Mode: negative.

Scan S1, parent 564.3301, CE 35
(506.2873,100%)(C24H45NO8P- loss of C3H6O) (505.3476,29%) (504.3359,10%)
Ion formula probably C27H51NO9P-. A better scan would help confirm this. (p = 0.88). Elutes at 4832 s.

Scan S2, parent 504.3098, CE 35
(280.2657,100%)(C18H34NO-) (279.2802,92%) (242.1564,3%)
Ion formula probably C25H47NO7P-. A better scan would help confirm this. (p = 0.71). Elutes at 4830 s.
Ranked candidates for C25H48NO7P [M-H]-: CCCCCC=CCC=CCCCCCCCC(=O)OC(CO)COP(=O)(O)OCCN(C)C (0.11) | other (0.89)

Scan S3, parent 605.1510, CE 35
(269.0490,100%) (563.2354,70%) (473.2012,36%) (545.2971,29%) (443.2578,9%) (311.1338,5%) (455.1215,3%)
Ion formula probably C28H29O15-. A better scan would help confirm this. Some main peaks are unassigned, so the spectrum may be mixed. Elutes at 4837 s.

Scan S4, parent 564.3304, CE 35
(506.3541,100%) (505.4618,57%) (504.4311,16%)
Ion formula probably C27H51NO9P-. A better scan would help confirm this. Some main peaks are unassigned, so the spectrum may be mixed. Elutes at 4826 s.

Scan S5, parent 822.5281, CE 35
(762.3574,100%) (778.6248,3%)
Ion formula probably C45H77NO10P-. Some main peaks are unassigned, so the spectrum may be mixed. Elutes at 4838 s.

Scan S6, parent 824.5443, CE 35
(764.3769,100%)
Ion formula probably C45H79NO10P-. A better scan would help confirm this. Some main peaks are unassigned, so the spectrum may be mixed. Elutes at 4825 s.

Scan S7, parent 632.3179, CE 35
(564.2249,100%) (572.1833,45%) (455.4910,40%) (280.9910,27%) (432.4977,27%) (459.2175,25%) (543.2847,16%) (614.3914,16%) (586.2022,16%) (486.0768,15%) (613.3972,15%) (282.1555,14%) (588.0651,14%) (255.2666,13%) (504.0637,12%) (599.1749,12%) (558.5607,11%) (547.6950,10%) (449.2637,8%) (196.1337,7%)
Ion formula probably C28H52NNaO11P-. This ion alone may not settle the call. Some main peaks are unassigned, so the spectrum may be mixed. Elutes at 4838 s.

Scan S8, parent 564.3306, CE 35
(504.3093,100%)(C25H47NO7P- loss of C2H4O2) (505.2749,19%)
Ion formula probably C27H51NO9P-. (p = 0.90). Elutes at 4822 s.

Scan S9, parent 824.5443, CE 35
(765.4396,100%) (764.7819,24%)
Ion formula probably C45H79NO10P-. Some main peaks are unassigned, so the spectrum may be mixed. Elutes at 4816 s.

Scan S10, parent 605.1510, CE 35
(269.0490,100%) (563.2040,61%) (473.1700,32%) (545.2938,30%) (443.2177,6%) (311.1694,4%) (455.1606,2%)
Ion formula probably C28H29O15-. A better scan would help confirm this. Some main peaks are unassigned, so the spectrum may be mixed. Elutes at 4834 s.

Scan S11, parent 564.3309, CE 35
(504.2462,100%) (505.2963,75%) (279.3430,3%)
Ion formula probably C27H51NO9P-. A better scan would help confirm this. Elutes at 4817 s.

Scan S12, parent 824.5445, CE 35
(765.5327,100%)(C43H76NO8P-•) (764.7316,22%) (779.5636,4%)
C45H79NO10P-; most likely C44H78NO8P as [M+HCOO]-. No structure assigned. Likely class: Glycerophospholipids. (p = 0.72). Elutes at 4823 s.

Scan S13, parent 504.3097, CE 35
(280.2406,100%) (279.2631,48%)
Ion formula probably C25H47NO7P-. A better scan would help confirm this. (p = 0.71). Elutes at 4835 s.
Ranked candidates for C25H48NO7P [M-H]-: CCCCCC=CCC=CCCCCCCCC(=O)OC(CO)COP(=O)(O)OCCN(C)C (0.11) | other (0.89)

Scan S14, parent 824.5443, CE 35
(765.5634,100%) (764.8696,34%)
Ion formula probably C45H79NO10P-. Some main peaks are unassigned, so the spectrum may be mixed. Elutes at 4820 s.

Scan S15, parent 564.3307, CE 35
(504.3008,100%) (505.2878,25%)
Ion formula probably C27H51NO9P-. A better scan would help confirm this. Some main peaks are unassigned, so the spectrum may be mixed. Elutes at 4820 s.

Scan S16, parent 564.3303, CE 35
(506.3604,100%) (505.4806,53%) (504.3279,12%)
Ion formula probably C27H51NO9P-. A better scan would help confirm this. Some main peaks are unassigned, so the spectrum may be mixed. Elutes at 4829 s.

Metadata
Listed for the study as a whole: Petroselinum crispum, blank sample
MS platform: LTQ-FT (Thermo Fisher Scientific)
Sample metadata: organism: Petroselinum crispum; cultivar: Paramount; tissue: shoot
Dataset: LC-MS analysis of parsley
Repository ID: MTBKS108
